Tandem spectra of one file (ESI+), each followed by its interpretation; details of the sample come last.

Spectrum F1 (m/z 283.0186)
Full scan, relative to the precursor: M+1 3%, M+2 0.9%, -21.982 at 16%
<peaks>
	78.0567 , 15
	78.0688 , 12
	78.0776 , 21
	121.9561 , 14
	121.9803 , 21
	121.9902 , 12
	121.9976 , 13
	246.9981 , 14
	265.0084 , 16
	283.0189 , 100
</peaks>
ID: Ion formula probably C6H13NaO9P+. tR 851 s.

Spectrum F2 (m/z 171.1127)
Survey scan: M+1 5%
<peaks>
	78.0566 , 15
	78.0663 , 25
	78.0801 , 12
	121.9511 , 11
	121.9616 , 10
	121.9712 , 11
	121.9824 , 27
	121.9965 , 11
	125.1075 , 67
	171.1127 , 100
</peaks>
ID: Ion formula C8H15N2O2+; adduct and structure open. tR 864 s.

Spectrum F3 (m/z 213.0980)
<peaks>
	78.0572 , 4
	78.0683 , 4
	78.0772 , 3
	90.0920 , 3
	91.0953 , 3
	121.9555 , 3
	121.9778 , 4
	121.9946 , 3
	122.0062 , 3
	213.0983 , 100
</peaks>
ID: Ion formula C7H18NO4S+; adduct and structure open. What was isolated is the M+1 isotope of that ion. tR 873 s.

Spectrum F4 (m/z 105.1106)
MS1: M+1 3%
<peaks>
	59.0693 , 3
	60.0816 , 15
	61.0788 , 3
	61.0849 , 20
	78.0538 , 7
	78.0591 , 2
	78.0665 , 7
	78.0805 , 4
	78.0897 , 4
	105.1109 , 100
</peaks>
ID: Precursor loses C2H6O to 59.0693. No formula scored well. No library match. tR 877 s.

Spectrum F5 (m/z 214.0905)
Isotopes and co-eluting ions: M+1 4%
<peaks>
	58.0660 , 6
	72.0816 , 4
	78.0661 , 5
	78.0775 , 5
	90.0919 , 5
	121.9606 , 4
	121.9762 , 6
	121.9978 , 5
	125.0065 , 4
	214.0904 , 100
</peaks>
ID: Fragments with one fitting formula: 90.0919 C4H12NO+, 72.0816 C4H10N+. No formula scored well. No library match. tR 894 s.

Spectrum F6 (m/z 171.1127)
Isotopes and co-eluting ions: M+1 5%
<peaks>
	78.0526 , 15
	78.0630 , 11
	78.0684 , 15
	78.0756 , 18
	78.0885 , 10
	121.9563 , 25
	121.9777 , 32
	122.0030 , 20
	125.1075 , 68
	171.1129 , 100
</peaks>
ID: Ion C8H15N2O2+, likely [M+H]+ of C8H14N2O2; structure open. tR 941 s.

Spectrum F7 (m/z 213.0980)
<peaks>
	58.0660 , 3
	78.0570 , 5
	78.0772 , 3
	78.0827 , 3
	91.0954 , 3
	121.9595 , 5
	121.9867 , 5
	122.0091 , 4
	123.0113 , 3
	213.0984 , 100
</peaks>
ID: Ion formula C7H18NO4S+; adduct and structure open. What was isolated is the M+1 isotope of that ion. tR 950 s.

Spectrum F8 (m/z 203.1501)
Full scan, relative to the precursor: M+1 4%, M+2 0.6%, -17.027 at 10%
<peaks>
	70.0659 , 50 = C4H8N+
	78.0551 , 19 = C2H8NO2+
	78.0691 , 18
	78.0801 , 21
	88.0878 , 18 = C3H10N3+
	116.0709 , 32 = C5H10NO2+ (loss of C3H9N3)
	121.9785 , 26
	122.0002 , 20
	158.1288 , 20 = C7H16N3O+ (loss of CH3NO)
	203.1505 , 100 = precursor
</peaks>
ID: Tentatively N,N-dimethylarginine, [H]N=C(NCCCC(N)C(=O)O)N(C)C or a related isomer (C8H18N4O2, [M+H]+). Likely class: Carboxylic acids and derivatives. Confidence 0.56. tR 969 s.
Possible structures for C8H18N4O2 [M+H]+ (probability): N,N-dimethylarginine, [H]N=C(NCCCC(N)C(=O)O)N(C)C 34% | Symmetric dimethylarginine, CN=C(NC)NCCCC(N)C(=O)O 10% | none of these 56%

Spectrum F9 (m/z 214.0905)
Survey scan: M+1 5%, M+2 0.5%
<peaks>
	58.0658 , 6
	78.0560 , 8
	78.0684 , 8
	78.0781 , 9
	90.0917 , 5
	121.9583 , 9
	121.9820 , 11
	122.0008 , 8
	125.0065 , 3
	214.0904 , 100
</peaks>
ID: Fragments with one fitting formula: 90.0917 C4H12NO+, 58.0658 C3H8N+. No formula scored well. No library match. tR 970 s.

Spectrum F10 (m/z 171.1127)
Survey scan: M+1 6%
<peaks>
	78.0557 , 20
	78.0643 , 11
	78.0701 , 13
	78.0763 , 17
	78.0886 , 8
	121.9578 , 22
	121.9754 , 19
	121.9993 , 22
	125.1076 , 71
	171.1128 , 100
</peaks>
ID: Ion C8H15N2O2+, likely [M+H]+ of C8H14N2O2; structure open. tR 1018 s.

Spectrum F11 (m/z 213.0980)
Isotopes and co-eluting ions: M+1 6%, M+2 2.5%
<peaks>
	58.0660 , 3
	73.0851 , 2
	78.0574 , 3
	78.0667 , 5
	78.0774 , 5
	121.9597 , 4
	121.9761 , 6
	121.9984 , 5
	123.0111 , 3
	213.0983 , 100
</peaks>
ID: Ion formula C7H18NO4S+; adduct and structure open. What was isolated is the M+1 isotope of that ion. tR 1027 s.

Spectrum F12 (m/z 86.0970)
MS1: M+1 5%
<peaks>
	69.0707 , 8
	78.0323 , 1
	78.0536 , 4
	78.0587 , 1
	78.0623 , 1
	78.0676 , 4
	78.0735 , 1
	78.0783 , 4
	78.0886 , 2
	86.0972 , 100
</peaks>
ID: Ion formula probably C5H12N+. tR 1027 s.

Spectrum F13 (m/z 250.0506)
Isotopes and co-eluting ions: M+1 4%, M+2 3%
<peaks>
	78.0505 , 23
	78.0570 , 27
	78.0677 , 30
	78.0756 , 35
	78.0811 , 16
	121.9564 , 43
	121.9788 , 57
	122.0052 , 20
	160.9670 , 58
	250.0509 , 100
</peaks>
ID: Ion formula probably C7H17KNO4S+. This ion alone may not settle the call. tR 1094 s.

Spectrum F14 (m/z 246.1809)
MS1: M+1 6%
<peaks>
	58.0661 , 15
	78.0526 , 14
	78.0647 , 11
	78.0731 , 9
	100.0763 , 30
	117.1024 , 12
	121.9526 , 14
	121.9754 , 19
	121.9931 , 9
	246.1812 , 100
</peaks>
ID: Ion formula probably C11H24N3O3+. This spectrum alone may not be enough to confirm it. tR 1094 s.

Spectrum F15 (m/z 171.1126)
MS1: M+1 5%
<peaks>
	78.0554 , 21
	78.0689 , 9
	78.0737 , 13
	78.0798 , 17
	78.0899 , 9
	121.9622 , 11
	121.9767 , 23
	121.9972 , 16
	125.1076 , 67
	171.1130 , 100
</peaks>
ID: Ion C8H15N2O2+, likely [M+H]+ of C8H14N2O2; structure open. tR 1095 s.

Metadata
Species: Mus musculus
MS platform: Thermo Q Exactive HF hybrid Orbitrap
Material: cultured cells
Treatment: vehicle (control)
Sample: chromatography: HILIC; SeQuant ZIC- pHILIC (150 x 2.1mm, 5um); vehicle: Vehicle
Project: Targeting Pancreatic Cancer Metabolic Dependencies through Glutamine Antagonism.
